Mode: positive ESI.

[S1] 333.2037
57.070 13 C4H9+
67.055 26 C5H7+
69.070 10 C5H9+
71.086 10 C5H11+
79.054 12 C6H7+
81.070 22 C6H9+
91.054 12 C7H7+
93.070 14 C7H9+
95.086 17 C7H11+
105.070 7 C8H9+
107.086 8 C8H11+
109.101 14 C8H13+
117.070 6 C9H9+
119.086 8 C9H11+
121.102 11 C9H13+
131.086 6 C10H11+
133.101 6 C10H13+
135.117 6 C10H15+ loss of C8H15NaO4
279.232 18
280.235 8
287.198 7 C17H28NaO2+ loss of CH2O2
333.204 100 precursor
Annotation: Ion formula probably C18H30NaO4+. (p = 0.56). Eluted at 4.1 min.

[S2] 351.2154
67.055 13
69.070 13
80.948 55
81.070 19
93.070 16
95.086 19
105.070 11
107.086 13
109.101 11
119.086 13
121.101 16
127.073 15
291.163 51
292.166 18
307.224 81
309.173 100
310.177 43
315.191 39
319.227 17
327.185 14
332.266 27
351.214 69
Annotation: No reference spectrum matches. No formula scored well. Small ions: 121.101 C9H13+, 119.086 C9H11+, 109.101 C8H13+, 107.086 C8H11+, 105.070 C8H9+, 95.086 C7H11+, 93.070 C7H9+, 81.070 C6H9+, 69.070 C5H9+, 67.055 C5H7+. Eluted at 4.1 min.

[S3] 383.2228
80.024 20
89.060 9
93.031 7 C4H6NaO+
138.065 4
149.094 28 C8H14NaO+
151.073 38 C7H12NaO2+
166.060 12
177.125 6 C10H18NaO+
192.149 19
205.157 8 C12H22NaO+ loss of C10H10O3
208.107 45
221.115 100 C11H18NaO3+ loss of C11H14O
222.121 7
223.094 6 C10H16NaO4+ loss of C12H16
235.131 5 C12H20NaO3+ loss of C10H12O
261.219 27
277.177 6 C15H26NaO3+ loss of C7H6O
291.193 4
319.225 26
320.232 35
335.220 4
383.223 22 precursor
Annotation: Ion formula probably C22H32NaO4+. (p = 0.59). Eluted at 4.1 min.

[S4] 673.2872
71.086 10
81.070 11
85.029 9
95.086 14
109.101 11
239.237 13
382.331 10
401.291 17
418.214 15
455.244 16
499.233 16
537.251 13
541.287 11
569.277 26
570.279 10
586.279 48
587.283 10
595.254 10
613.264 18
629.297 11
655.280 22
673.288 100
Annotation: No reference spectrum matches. Ranked ion formulas (unconfirmed): C37H45N4O4S2+ 0.09. Losses from the precursor: H2O to 655.280, CO2 to 629.297, C2H4O2 to 613.264. Small ions: 109.101 C8H13+, 95.086 C7H11+, 85.029 C4H5O2+, 81.070 C6H9+, 71.086 C5H11+. Eluted at 4.1 min.

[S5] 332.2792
57.070 13 C4H9+
67.055 15 C5H7+
71.086 6 C5H11+
74.060 7 C3H8NO+
79.054 8 C6H7+
81.070 12 C6H9+
85.101 51 C6H13+
91.054 6 C7H7+
92.071 6 C3H10NO2+
93.070 9 C7H9+
95.086 15 C7H11+
107.086 7 C8H11+
109.101 10 C8H13+
113.096 72 C7H13O+
122.081 7 C4H12NO3+
153.091 100 C9H13O2+ loss of C9H25NO2
185.117 18
237.185 33 C15H25O2+ loss of C3H13NO2
265.180 67
279.232 6 C18H31O2+ loss of 2 H2O + NH3
297.206 24
314.268 7 C18H36NO3+ loss of H2O
Annotation: Ion formula probably C18H38NO4+. (p = 0.80). Eluted at 4.1 min.

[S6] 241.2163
55.055 27 C4H7+ loss of C11H22O2
57.070 69 C4H9+ loss of C11H20O2
67.055 23 C5H7+ loss of C10H22O2
69.070 75 C5H9+ loss of C10H20O2
71.086 43 C5H11+ loss of C10H18O2
81.070 45 C6H9+ loss of C9H20O2
83.086 63 C6H11+ loss of C9H18O2
85.101 32 C6H13+ loss of C9H16O2
93.070 31 C7H9+ loss of C8H20O2
95.086 52 C7H11+ loss of C8H18O2
97.065 26 C6H9O+ loss of C9H20O
97.101 42 C7H13+ loss of C8H16O2
107.086 30 C8H11+ loss of C7H18O2
109.101 35 C8H13+ loss of C7H16O2
121.101 43 C9H13+ loss of C6H16O2
123.117 23 C9H15+ loss of C6H14O2
135.117 50
139.112 23 C9H15O+ loss of C6H14O
149.133 43
200.201 100
205.195 52 C15H25+ loss of 2 H2O
223.206 25 C15H27O+ loss of H2O
Annotation: Ion formula C15H29O2+; adduct and structure open. (p = 1.00). Eluted at 4.2 min.

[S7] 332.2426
57.070 15 C4H9+
67.055 15 C5H7+
81.070 15 C6H9+
83.086 17 C6H11+
85.101 30 C6H13+
93.070 15 C7H9+
95.086 20 C7H11+
109.101 11 C8H13+
111.081 12 C7H11O+
113.096 45 C7H13O+
121.101 13 C9H13+
139.076 19 C8H11O2+ loss of C9H23NO3
141.128 13 C9H17O+ loss of C8H17NO4
153.091 63 C9H13O2+ loss of C8H21NO3
157.086 45 C8H13O3+ loss of C9H21NO2
171.102 22 C9H15O3+ loss of C8H19NO2
191.180 21 C14H23+ loss of C3H11NO5
219.175 12 C15H23O+ loss of C2H11NO4
237.185 37 C15H25O2+ loss of C2H9NO3
251.201 20 C16H27O2+ loss of CH7NO3
265.180 100 C16H25O3+ loss of CH9NO2
297.206 19 C17H29O4+ loss of H2O + NH3
Annotation: Ion C17H34NO5+, likely [M+NH4]+ of C17H30O5; structure open. This scan alone may not settle the call. (p = 0.81). Eluted at 4.2 min.

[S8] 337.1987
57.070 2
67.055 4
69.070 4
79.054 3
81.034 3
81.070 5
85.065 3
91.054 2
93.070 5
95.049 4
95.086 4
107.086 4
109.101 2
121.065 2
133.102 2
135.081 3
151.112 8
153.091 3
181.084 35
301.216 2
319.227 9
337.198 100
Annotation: Ion formula probably C22H26NO2+. What was isolated is the M+1 isotope of that ion. Eluted at 4.2 min.

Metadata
Source given for the study: environmental samples
Instrument: Q Exactive
Study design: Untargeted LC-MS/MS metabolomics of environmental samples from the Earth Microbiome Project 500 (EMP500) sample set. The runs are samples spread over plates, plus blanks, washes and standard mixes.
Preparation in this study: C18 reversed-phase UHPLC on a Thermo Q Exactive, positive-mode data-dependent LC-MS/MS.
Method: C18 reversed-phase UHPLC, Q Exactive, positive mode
Study: EMP 500 Metabolomics
Tags: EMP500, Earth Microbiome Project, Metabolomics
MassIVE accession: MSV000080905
